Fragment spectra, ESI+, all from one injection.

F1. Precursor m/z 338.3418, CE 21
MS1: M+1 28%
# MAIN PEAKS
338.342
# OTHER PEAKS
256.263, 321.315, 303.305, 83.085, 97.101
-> Ion C22H44NO+, likely [M+H]+ of C22H43NO; structure open. Estimated probability 0.75. Retention time: 615 s.
Possible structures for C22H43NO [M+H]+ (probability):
N-cyclohexylhexadecanamide, CCCCCCCCCCCCCCCC(=O)NC1CCCCC1, p=0.11
not listed, p=0.89
Assigned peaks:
338.342 precursor
321.315 C22H41O+ (NH3 lost)
303.305 C22H39+ (H2O + NH3 lost)
256.263 C16H34NO+ (C6H10 lost)
97.101 C7H13+
83.085 C6H11+

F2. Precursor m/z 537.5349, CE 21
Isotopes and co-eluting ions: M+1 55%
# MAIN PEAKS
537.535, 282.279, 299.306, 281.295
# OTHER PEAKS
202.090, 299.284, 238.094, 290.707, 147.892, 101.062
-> Likely N-[2-(hexadecanoylamino)ethyl]hexadecanamide, CCCCCCCCCCCCCCCC(=O)NCCNC(=O)CCCCCCCCCCCCCCC or a close isomer (C34H68N2O2, [M+H]+). Estimated probability 0.72. Retention time: 610 s.
Possible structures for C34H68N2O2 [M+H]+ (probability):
N-[2-(hexadecanoylamino)ethyl]hexadecanamide, CCCCCCCCCCCCCCCC(=O)NCCNC(=O)CCCCCCCCCCCCCCC, p=0.72
2-hexyl-N-[2-(2-hexyldecanoylamino)ethyl]decanamide, CCCCCCCCC(CCCCCC)C(=O)NCCNC(=O)C(CCCCCC)CCCCCCCC, p=0.04
not listed, p=0.24
Assigned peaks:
537.535 precursor
299.306 C18H39N2O+
282.279 C18H36NO+
281.295 C18H37N2+

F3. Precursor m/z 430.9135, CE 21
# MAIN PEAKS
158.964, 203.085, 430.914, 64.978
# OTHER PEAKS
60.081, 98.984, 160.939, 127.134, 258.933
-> Likely inorganic or metal-containing ion. This scan alone may not settle the call. Estimated probability 0.78. The spectrum may be mixed. Retention time: 613 s.

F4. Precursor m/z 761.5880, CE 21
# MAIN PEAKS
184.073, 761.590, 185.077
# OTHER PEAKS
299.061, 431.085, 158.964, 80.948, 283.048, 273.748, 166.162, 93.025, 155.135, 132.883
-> Lipid PC 34:1 (C42H82NO8P, [M+H]+); chains and positions are not fixed. The selected precursor is its M+1 isotope peak. Estimated probability 0.90. The spectrum may be mixed. Retention time: 616 s.

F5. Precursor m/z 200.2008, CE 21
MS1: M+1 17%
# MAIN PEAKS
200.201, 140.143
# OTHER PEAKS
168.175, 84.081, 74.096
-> Ion C12H26NO+, likely [M+H]+ of C12H25NO; structure open. Estimated probability 0.76. Retention time: 609 s.
Assigned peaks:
200.201 precursor
140.143 C9H18N+ (C3H8O lost)

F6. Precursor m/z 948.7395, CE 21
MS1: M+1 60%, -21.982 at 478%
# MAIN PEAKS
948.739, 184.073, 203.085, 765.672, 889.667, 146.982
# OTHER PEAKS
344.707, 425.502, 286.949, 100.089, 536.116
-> Tentative composition C54H104NNaO8P+. Another ion of the same compound would help confirm this. Estimated probability 0.79. Retention time: 610 s.
Assigned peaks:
948.739 precursor
889.667 C51H95NaO8P+ (C3H9N lost)
203.085 C16H11+
146.982 C2H5NaO4P+

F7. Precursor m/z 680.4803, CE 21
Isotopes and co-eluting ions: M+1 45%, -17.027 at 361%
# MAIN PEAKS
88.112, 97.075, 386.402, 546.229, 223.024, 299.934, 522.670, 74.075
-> Ion formula C42H67NO4P+; adduct and structure open. Another ion of the same compound would help confirm this. Retention time: 607 s.

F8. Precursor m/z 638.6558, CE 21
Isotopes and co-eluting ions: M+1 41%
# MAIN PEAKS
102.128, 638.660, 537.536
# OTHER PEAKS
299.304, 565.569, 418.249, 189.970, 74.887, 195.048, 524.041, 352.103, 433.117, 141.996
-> Tentative formulas, best first: C40H84N3O2+ (40% of fragment height). Retention time: 616 s.

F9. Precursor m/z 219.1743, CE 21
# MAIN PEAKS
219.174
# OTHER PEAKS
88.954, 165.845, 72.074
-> Tentative composition C15H23O+. This scan alone may not settle the call. Retention time: 610 s.

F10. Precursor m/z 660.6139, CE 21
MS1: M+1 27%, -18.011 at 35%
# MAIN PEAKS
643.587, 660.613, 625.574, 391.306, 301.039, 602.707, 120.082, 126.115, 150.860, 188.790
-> Likely inorganic or metal-containing ion. Estimated probability 0.80. Retention time: 611 s.

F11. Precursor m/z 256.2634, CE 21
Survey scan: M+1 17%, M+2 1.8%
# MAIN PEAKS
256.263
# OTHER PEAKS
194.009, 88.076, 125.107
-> Ion formula C16H34NO+; adduct and structure open. May be an in-source fragment. Retention time: 613 s.

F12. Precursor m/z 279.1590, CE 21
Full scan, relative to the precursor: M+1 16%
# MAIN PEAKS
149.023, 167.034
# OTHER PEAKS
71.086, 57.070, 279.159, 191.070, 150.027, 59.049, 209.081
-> Tentatively MEHP, CCCCC(CC)COC(=O)c1ccccc1C(=O)O (C16H22O4, [M+H]+). Class: Benzene and substituted derivatives. Estimated probability 0.67. Retention time: 608 s.
Possible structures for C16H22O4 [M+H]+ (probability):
MEHP, CCCCC(CC)COC(=O)c1ccccc1C(=O)O, p=0.67
Octyl hydrogen phthalate, CCCCCCCCOC(=O)c1ccccc1C(=O)O, p=0.04
not listed, p=0.29
Assigned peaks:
279.159 precursor
167.034 C8H7O4+ (C8H16 lost)
149.023 C8H5O3+ (C8H18O lost)
71.086 C5H11+
57.070 C4H9+

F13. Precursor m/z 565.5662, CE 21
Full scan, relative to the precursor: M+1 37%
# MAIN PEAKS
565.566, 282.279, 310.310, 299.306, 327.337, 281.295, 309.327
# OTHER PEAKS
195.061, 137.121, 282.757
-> Likely N-[2-(hexadecanoylamino)ethyl]octadecanamide, CCCCCCCCCCCCCCCCCC(=O)NCCNC(=O)CCCCCCCCCCCCCCC or a close isomer (C36H72N2O2, [M+H]+). Class: Fatty Acyls. Estimated probability 0.73. Retention time: 613 s.
Possible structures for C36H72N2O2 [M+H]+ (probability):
N-[2-(hexadecanoylamino)ethyl]octadecanamide, CCCCCCCCCCCCCCCCCC(=O)NCCNC(=O)CCCCCCCCCCCCCCC, p=0.73
not listed, p=0.27
Assigned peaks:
565.566 precursor
327.337 C20H43N2O+
310.310 C20H40NO+
309.327 C20H41N2+
299.306 C18H39N2O+
282.279 C18H36NO+
281.295 C18H37N2+

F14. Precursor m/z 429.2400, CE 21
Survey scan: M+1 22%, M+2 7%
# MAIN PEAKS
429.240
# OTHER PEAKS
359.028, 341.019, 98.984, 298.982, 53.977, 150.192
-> Likely siloxane background ion. This scan alone may not settle the call. Estimated probability 0.93. Retention time: 608 s.

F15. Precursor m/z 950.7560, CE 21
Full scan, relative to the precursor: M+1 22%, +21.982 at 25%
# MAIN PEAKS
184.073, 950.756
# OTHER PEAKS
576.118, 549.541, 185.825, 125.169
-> A weak lead: PC 48:4, C56H104NO8P, [M+H]+. Estimated probability 0.54. Retention time: 613 s.
Assigned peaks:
950.756 precursor
549.541 C40H69+
184.073 C5H15NO4P+

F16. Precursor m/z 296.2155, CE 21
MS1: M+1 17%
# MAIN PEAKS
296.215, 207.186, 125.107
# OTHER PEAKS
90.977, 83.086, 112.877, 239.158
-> Tentative formulas, best first: C16H30N3S+ (82% of fragment height). The first would be C16H29N3S as [M+H]+. Assuming C16H30N3S+: main product ions: 207.186 C13H23N2+, 125.107 C7H13N2+. Retention time: 610 s.

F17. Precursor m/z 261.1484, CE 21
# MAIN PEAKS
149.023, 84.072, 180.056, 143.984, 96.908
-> Tentative composition C16H21O3+. Retention time: 615 s.

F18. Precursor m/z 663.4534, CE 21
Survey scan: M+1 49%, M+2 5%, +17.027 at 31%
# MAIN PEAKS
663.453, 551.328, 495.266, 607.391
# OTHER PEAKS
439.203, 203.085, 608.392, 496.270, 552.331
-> [M+H]+ of C42H63O4P, probably Tris(2,4-di-tert-butylphenyl)phosphate, CC(C)(C)c1ccc(OP(=O)(Oc2ccc(C(C)(C)C)cc2C(C)(C)C)Oc2ccc(C(C)(C)C)cc2C(C)(C)C)c(C(C)(C)C)c1. Estimated probability 0.81. Retention time: 611 s.
Possible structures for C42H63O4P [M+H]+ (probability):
Tris(2,4-di-tert-butylphenyl)phosphate, CC(C)(C)c1ccc(OP(=O)(Oc2ccc(C(C)(C)C)cc2C(C)(C)C)Oc2ccc(C(C)(C)C)cc2C(C)(C)C)c(C(C)(C)C)c1, p=0.81
not listed, p=0.19
Assigned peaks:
663.453 precursor
607.391 C38H56O4P+ (C4H8 lost)
551.328 C34H48O4P+ (C8H16 lost)
495.266 C30H40O4P+ (C12H24 lost)
439.203 C26H32O4P+
203.085 C16H11+

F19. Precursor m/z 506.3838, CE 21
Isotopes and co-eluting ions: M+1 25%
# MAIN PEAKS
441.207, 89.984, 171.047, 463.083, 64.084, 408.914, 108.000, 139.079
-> Tentative composition C30H52NO5+. This scan alone may not settle the call. Much of the strong signal is not assigned to this ion. Retention time: 611 s.

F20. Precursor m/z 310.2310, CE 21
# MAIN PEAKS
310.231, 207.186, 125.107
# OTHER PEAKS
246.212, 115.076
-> Tentative composition C17H32N3S+. Estimated probability 0.78. Retention time: 615 s.
Possible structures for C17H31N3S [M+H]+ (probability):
N,N'-dicyclohexylthiomorpholine-4-carboximidamide, C1CCC(N=C(NC2CCCCC2)N2CCSCC2)CC1, p=0.14
not listed, p=0.86
Assigned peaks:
310.231 precursor
207.186 C13H23N2+ (C4H9NS lost)
125.107 C7H13N2+ (C10H19NS lost)

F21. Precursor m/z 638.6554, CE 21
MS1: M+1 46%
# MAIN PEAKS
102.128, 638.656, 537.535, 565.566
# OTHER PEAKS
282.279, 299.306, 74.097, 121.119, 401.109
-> Tentative formulas, best first: C40H84N3O2+ (84% of fragment height). Assuming C40H84N3O2+: main product ions: 565.566 C36H73N2O2+, 537.535 C34H69N2O2+, 299.306 C18H39N2O+, 282.279 C18H36NO+, 102.128 C6H16N+, 74.097 C4H12N+. Retention time: 607 s.

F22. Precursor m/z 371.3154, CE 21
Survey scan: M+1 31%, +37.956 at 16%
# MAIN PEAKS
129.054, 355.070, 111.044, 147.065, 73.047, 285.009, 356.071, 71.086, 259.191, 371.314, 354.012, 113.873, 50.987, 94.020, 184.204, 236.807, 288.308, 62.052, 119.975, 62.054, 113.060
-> Ion formula C22H43O4+; adduct and structure open. This scan alone may not settle the call. Retention time: 610 s.

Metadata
Sample origin: Homo sapiens; human cytomegalovirus
MS platform: Thermo Orbitrap Exploris 240
Preparation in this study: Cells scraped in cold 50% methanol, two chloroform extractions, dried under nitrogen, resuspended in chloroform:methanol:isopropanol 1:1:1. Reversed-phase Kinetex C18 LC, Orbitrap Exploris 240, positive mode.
Sample metadata: method: positive mode, reversed phase C18; strain: primary human foreskin fibroblasts (HFF); dose: 100 ug/mL; time: 72 hours post infection; treatment: HCMV infection with phosphonoacetic acid; material: cultured primary fibroblast cells
Data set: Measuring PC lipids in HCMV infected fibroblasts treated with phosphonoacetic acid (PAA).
